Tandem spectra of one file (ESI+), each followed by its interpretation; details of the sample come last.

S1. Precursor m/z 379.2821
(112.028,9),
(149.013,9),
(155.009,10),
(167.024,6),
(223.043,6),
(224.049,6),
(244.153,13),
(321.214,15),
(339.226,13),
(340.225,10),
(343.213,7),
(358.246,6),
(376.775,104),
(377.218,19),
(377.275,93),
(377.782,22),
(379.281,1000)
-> Best ion formula, uncertain: C21H40NaO4+. Eluted at 9.7 min.

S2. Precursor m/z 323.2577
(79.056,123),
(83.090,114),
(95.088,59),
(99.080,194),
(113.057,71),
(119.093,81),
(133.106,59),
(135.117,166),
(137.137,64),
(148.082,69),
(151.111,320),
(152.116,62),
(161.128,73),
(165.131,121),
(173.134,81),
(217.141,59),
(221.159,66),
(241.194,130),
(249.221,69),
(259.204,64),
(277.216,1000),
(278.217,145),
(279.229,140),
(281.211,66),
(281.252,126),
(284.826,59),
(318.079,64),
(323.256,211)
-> Ion C20H35O3+, likely [M+H]+ of C20H34O3; structure open. Eluted at 9.8 min.
Peak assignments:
- 323.256 C20H35O3+ precursor
- 281.211 C17H29O3+ (loss of C3H6)
- 277.216 C18H29O2+ (loss of C2H6O)
- 249.221 C17H29O+ (loss of C3H6O2)
- 135.117 C10H15+
- 99.080 C6H11O+

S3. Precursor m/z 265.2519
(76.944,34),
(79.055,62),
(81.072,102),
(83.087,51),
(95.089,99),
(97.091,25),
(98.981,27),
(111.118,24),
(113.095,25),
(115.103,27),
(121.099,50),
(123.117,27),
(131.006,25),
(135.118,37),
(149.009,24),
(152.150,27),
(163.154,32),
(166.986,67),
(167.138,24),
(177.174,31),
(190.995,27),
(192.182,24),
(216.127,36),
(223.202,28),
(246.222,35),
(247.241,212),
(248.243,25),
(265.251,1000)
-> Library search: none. No confident formula. Precursor loses H2O to 247.241. Fragments with one fitting formula: 135.118 C10H15+, 123.117 C9H15+. Eluted at 9.9 min.

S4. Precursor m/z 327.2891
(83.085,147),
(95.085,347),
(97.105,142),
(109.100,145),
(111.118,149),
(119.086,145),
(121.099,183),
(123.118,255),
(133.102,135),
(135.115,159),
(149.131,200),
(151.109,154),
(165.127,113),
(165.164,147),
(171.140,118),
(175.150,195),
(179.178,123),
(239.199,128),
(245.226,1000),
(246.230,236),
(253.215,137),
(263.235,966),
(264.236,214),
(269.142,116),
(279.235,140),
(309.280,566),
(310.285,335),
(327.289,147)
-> Composition C20H39O3+; not identified further. This scan alone may not settle the call. Eluted at 9.9 min.

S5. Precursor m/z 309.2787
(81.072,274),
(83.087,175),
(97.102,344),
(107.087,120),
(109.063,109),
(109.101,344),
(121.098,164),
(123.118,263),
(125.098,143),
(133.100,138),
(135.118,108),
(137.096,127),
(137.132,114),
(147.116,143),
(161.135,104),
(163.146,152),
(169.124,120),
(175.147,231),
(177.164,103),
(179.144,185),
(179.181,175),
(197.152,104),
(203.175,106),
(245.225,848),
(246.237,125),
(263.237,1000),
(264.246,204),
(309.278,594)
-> Composition C20H37O2+; not identified further. This scan alone may not settle the call. Eluted at 9.8 min.

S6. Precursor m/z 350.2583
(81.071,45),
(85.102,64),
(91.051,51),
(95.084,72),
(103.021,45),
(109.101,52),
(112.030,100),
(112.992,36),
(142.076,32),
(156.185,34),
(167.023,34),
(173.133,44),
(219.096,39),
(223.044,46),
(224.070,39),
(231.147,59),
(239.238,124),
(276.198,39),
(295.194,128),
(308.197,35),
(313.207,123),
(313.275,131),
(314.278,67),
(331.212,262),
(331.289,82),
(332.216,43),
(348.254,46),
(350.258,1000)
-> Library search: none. No confident formula. Fragments with one fitting formula: 173.133 C13H17+, 109.101 C8H13+, 85.102 C6H13+. Eluted at 9.6 min.

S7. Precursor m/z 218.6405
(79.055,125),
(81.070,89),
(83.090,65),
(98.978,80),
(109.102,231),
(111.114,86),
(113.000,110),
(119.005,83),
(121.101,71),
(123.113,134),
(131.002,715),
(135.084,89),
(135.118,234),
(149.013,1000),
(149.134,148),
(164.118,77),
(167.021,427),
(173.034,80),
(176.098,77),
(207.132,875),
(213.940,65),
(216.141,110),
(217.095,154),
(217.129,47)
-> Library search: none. No confident formula. Eluted at 9.7 min.

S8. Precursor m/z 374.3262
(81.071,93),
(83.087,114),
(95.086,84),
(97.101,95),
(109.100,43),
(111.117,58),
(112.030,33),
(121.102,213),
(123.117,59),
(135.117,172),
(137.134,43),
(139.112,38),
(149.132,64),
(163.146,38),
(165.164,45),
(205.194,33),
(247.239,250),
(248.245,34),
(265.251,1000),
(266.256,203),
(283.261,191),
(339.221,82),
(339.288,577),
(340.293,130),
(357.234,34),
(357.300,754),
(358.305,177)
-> Composition C21H44NO4+; not identified further. This scan alone may not settle the call. Eluted at 9.9 min.

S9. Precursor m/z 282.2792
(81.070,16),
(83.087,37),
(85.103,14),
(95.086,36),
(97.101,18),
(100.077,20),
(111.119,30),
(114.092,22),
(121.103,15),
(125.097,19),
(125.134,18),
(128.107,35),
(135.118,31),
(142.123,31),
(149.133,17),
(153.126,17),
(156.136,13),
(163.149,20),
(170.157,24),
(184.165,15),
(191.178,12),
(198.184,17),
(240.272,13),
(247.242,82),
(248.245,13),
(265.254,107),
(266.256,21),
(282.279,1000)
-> Ion C18H36NO+, likely [M+H]+ of C18H35NO; structure open. Eluted at 9.6 min.
Peak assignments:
- 282.279 C18H36NO+ precursor
- 265.254 C18H33O+ (loss of NH3)
- 247.242 C18H31+ (loss of H2O + NH3)
- 149.133 C11H17+
- 142.123 C8H16NO+
- 128.107 C7H14NO+
- 114.092 C6H12NO+
- 100.077 C5H10NO+
- 97.101 C7H13+
- 95.086 C7H11+
- 81.070 C6H9+

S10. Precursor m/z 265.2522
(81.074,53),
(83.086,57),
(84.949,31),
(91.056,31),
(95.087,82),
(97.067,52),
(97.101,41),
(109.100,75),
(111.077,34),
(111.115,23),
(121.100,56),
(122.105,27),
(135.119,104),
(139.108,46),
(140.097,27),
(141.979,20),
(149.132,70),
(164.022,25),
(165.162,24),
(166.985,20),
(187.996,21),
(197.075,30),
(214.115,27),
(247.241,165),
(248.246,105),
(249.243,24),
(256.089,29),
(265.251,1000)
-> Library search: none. No confident formula. Fragments with one fitting formula: 149.132 C11H17+, 97.101 C7H13+, 83.086 C6H11+. Eluted at 9.7 min.

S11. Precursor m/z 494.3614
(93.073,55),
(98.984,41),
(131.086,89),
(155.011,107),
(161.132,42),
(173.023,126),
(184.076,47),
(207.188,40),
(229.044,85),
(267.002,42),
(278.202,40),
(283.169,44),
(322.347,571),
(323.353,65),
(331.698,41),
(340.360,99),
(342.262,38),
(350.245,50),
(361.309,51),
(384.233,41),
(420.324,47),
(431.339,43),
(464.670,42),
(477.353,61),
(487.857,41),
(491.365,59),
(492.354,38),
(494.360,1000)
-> Best ion formula, uncertain: C25H53NO6P+. Eluted at 9.7 min.
Peak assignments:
- 420.324 C22H47NO4P+ (loss of C3H6O2)
- 361.309 C24H41O2+
- 350.245 C17H37NO4P+
- 322.347 C22H44N+
- 155.011 C3H8O5P+
- 131.086 C10H11+
- 98.984 H4O4P+

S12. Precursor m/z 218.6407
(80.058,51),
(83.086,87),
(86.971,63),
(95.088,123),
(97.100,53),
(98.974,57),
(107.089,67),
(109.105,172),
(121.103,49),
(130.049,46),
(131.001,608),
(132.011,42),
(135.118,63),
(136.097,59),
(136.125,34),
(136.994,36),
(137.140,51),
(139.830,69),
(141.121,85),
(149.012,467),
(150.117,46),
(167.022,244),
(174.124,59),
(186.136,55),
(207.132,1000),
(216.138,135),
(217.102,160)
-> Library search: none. No confident formula. Eluted at 9.7 min.

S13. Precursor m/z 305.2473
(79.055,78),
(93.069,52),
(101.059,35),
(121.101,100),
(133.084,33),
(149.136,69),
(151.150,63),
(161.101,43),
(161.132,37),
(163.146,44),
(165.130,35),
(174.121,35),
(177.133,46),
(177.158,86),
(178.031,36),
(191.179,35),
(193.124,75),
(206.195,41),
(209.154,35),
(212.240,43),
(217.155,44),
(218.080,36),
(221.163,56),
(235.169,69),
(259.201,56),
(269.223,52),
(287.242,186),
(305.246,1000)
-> Composition C20H33O2+; not identified further. Eluted at 9.8 min.

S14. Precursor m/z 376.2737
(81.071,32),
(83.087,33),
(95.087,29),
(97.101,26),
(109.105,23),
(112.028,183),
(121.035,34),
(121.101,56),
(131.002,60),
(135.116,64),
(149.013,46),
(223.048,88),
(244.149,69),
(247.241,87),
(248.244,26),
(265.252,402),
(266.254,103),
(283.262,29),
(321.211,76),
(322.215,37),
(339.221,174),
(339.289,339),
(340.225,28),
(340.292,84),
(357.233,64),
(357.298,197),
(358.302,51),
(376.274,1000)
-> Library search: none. No confident formula. Fragments with one fitting formula: 121.101 C9H13+, 97.101 C7H13+. Eluted at 9.7 min.

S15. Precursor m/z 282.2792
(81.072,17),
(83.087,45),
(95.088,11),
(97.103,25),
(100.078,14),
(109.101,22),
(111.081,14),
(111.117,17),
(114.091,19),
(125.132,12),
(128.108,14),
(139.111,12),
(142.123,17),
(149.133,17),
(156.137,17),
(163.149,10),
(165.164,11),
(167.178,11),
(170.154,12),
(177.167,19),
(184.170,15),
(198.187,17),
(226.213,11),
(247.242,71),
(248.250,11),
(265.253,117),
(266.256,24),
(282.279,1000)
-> Ion C18H36NO+, likely [M+H]+ of C18H35NO; structure open. Eluted at 9.7 min.
Peak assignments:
- 282.279 C18H36NO+ precursor
- 265.253 C18H33O+ (loss of NH3)
- 247.242 C18H31+ (loss of H2O + NH3)
- 198.187 C12H24NO+ (loss of C6H12)
- 184.170 C11H22NO+ (loss of C7H14)
- 170.154 C10H20NO+
- 165.164 C12H21+
- 149.133 C11H17+
- 142.123 C8H16NO+
- 139.111 C9H15O+
- 128.108 C7H14NO+
- 125.132 C9H17+
- 114.091 C6H12NO+
- 111.117 C8H15+
- 111.081 C7H11O+
- 109.101 C8H13+
- 83.087 C6H11+

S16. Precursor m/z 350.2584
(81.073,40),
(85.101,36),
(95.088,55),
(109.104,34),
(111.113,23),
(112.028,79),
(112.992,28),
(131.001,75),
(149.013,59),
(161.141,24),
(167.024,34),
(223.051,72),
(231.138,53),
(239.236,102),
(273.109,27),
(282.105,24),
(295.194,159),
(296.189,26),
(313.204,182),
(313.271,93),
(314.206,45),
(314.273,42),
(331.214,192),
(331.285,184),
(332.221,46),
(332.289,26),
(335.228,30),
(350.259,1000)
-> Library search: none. No confident formula. Fragments with one fitting formula: 161.141 C6H17N4O+, 85.101 C6H13+. Eluted at 9.6 min.

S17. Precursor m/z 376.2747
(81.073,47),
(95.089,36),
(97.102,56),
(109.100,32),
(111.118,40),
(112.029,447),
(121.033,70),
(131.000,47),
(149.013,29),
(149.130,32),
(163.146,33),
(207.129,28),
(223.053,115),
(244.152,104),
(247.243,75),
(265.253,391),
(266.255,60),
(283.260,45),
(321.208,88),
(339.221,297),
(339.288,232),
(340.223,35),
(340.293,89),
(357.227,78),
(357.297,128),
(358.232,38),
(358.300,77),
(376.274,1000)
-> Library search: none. No confident formula. Fragments with one fitting formula: 111.118 C8H15+. Eluted at 9.8 min.

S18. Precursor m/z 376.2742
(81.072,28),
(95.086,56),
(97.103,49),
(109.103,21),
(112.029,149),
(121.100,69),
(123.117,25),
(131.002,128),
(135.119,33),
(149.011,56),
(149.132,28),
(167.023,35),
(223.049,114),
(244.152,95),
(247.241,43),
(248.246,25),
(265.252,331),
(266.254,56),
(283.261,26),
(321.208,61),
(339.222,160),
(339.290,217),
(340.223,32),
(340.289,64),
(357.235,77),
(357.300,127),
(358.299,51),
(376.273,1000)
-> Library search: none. No confident formula. Fragments with one fitting formula: 123.117 C9H15+, 95.086 C7H11+. Eluted at 9.7 min.

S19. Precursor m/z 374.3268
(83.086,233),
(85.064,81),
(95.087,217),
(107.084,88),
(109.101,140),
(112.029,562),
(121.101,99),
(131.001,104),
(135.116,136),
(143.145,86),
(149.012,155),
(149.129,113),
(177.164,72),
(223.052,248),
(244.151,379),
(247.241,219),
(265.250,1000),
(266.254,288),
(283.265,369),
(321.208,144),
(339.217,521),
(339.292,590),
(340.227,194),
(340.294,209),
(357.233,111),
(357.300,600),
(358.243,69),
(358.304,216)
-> Composition C21H44NO4+; not identified further. This scan alone may not settle the call. Eluted at 9.8 min.

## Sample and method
Source: Mus musculus
Mass spectrometer: maXis
Study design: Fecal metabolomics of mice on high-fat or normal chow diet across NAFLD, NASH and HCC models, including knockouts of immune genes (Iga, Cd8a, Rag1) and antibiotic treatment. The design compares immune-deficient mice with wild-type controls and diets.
Run details: health: obese only; strain: C57Bl/6; treatment: high-fat diet; extract: ethanol-water (9:1); genotype: wild type; material: feces; antibiotics: none; time: 6 months; method: reverse phase C18, ESI positive, maXis Impact HD
Dataset: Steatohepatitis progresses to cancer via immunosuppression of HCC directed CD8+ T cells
